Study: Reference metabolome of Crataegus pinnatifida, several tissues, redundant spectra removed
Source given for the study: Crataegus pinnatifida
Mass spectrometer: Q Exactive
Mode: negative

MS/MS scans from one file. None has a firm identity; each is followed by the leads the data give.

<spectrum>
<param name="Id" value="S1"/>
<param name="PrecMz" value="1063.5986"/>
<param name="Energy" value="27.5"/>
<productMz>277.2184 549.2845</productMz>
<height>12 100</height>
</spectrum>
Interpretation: Ion formula probably C60H87O16-. Some main peaks are unassigned, so the spectrum may be mixed.

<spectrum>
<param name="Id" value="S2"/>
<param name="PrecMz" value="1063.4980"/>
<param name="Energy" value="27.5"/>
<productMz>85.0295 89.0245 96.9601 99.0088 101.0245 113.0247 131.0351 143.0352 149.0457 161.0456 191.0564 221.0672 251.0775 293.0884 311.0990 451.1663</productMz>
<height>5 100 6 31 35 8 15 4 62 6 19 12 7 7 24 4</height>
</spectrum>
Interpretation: Ion formula probably C50H79O24-.
Peak formulas, by exact mass: m/z 451.1663 C15H31O15-; m/z 311.0990 C11H19O10-; m/z 293.0884 C11H17O9-; m/z 251.0775 C9H15O8-; m/z 221.0672 C8H13O7-; m/z 191.0564 C7H11O6-; m/z 161.0456 C6H9O5-; m/z 149.0457 C5H9O5-; m/z 131.0351 C5H7O4-; m/z 113.0247 C5H5O3-; m/z 101.0245 C4H5O3-; m/z 99.0088 C4H3O3-; m/z 89.0245 C3H5O3-; m/z 85.0295 C4H5O2-

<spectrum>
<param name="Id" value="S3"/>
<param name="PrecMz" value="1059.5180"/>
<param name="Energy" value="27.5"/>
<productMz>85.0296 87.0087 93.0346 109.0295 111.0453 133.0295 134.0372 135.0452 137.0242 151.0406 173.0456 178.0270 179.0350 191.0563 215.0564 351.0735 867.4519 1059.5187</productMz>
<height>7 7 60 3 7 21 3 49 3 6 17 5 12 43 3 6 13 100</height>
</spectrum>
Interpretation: Low-mass fragments fit 173.0456 C7H9O5-, 111.0453 C6H7O2-, 93.0346 C6H5O-, 87.0087 C3H3O3-, 85.0296 C4H5O2-. No formula scored well. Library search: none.

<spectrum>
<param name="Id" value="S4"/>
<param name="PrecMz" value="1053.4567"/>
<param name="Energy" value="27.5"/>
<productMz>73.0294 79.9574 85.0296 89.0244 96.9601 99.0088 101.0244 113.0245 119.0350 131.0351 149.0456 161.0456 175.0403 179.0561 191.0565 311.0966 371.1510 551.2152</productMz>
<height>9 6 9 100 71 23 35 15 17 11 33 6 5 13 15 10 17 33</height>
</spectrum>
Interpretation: Low-mass fragments fit 161.0456 C6H9O5-, 149.0456 C5H9O5-, 131.0351 C5H7O4-, 119.0350 C4H7O4-, 113.0245 C5H5O3-, 101.0244 C4H5O3-, 99.0088 C4H3O3-, 89.0244 C3H5O3-, 85.0296 C4H5O2-, 73.0294 C3H5O2-. No formula scored well. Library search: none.

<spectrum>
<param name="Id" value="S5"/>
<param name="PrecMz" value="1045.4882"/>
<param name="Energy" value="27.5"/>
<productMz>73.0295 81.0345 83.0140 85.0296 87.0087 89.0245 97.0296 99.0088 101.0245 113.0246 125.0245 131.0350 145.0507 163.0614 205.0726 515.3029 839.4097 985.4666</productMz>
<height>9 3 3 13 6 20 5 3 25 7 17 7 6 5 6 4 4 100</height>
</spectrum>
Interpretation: Precursor loses C2H4O2 to 985.4666. Low-mass fragments fit 145.0507 C6H9O4-, 131.0350 C5H7O4-, 125.0245 C6H5O3-, 113.0246 C5H5O3-, 101.0245 C4H5O3-, 97.0296 C5H5O2-, 89.0245 C3H5O3-, 87.0087 C3H3O3-, 85.0296 C4H5O2-, 73.0295 C3H5O2-. No formula scored well. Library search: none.

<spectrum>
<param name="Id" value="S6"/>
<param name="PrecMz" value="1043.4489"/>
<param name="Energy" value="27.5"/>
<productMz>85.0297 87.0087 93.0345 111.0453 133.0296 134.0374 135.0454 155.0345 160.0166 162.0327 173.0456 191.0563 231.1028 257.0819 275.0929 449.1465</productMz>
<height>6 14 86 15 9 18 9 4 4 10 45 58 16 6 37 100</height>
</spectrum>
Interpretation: Low-mass fragments fit 173.0456 C7H9O5-, 111.0453 C6H7O2-, 93.0345 C6H5O-, 87.0087 C3H3O3-, 85.0297 C4H5O2-. No formula scored well. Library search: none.

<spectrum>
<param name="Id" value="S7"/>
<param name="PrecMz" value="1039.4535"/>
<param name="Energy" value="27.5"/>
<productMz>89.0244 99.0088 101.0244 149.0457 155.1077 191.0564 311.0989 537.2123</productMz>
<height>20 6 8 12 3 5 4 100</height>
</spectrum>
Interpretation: Low-mass fragments fit 149.0457 C5H9O5-, 101.0244 C4H5O3-, 99.0088 C4H3O3-, 89.0244 C3H5O3-. No formula scored well. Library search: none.

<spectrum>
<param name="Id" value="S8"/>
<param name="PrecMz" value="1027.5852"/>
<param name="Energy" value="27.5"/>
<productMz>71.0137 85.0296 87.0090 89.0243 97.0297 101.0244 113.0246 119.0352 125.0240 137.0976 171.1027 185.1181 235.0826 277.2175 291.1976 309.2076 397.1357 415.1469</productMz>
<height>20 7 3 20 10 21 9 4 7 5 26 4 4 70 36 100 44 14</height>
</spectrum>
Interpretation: Low-mass fragments fit 171.1027 C9H15O3-, 113.0246 C5H5O3-, 101.0244 C4H5O3-, 97.0297 C5H5O2-, 89.0243 C3H5O3-, 85.0296 C4H5O2-, 71.0137 C3H3O2-. No formula scored well. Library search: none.

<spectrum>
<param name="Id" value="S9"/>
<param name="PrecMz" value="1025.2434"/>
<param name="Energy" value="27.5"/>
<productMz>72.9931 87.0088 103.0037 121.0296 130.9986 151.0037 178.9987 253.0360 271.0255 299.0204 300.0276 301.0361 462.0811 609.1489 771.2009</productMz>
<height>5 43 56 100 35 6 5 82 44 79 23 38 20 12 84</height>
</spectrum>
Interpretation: Low-mass fragments fit 103.0037 C3H3O4-, 87.0088 C3H3O3-. No formula scored well. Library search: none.

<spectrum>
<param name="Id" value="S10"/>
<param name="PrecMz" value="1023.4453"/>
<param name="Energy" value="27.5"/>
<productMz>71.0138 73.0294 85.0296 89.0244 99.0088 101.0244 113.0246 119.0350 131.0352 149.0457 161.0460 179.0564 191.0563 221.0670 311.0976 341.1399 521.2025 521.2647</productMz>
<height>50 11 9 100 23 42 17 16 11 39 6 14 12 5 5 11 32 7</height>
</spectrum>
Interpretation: Low-mass fragments fit 161.0460 C6H9O5-, 149.0457 C5H9O5-, 131.0352 C5H7O4-, 119.0350 C4H7O4-, 113.0246 C5H5O3-, 101.0244 C4H5O3-, 99.0088 C4H3O3-, 89.0244 C3H5O3-, 85.0296 C4H5O2-, 73.0294 C3H5O2-, 71.0138 C3H3O2-. No formula scored well. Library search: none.

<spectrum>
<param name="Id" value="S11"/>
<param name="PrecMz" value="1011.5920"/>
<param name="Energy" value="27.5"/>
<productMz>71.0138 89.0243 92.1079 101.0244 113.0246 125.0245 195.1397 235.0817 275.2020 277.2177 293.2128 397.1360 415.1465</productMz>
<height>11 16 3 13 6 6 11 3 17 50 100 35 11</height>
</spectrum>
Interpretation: Low-mass fragments fit 125.0245 C6H5O3-, 113.0246 C5H5O3-, 101.0244 C4H5O3-, 89.0243 C3H5O3-, 71.0138 C3H3O2-. No formula scored well. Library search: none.

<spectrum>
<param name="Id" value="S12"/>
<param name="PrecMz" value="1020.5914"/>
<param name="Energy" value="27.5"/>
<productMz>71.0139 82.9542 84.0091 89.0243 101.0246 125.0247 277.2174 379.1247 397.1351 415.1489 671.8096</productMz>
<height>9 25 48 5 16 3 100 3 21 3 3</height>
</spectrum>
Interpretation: Low-mass fragments fit 101.0246 C4H5O3-, 89.0243 C3H5O3-, 84.0091 C3H2NO2-, 71.0139 C3H3O2-. No formula scored well. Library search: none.

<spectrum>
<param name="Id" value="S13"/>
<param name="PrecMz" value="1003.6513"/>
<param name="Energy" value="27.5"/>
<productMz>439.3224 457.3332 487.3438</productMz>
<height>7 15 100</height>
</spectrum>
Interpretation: Ion formula probably C60H91O12-.
Peak formulas, by exact mass: m/z 487.3438 C30H47O5-; m/z 457.3332 C29H45O4-; m/z 439.3224 C29H43O3-

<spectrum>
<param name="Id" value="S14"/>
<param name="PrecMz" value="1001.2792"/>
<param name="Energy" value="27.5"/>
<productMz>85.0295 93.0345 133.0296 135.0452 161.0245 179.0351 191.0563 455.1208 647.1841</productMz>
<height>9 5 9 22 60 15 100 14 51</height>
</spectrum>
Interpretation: Low-mass fragments fit 93.0345 C6H5O-, 85.0295 C4H5O2-. No formula scored well. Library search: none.
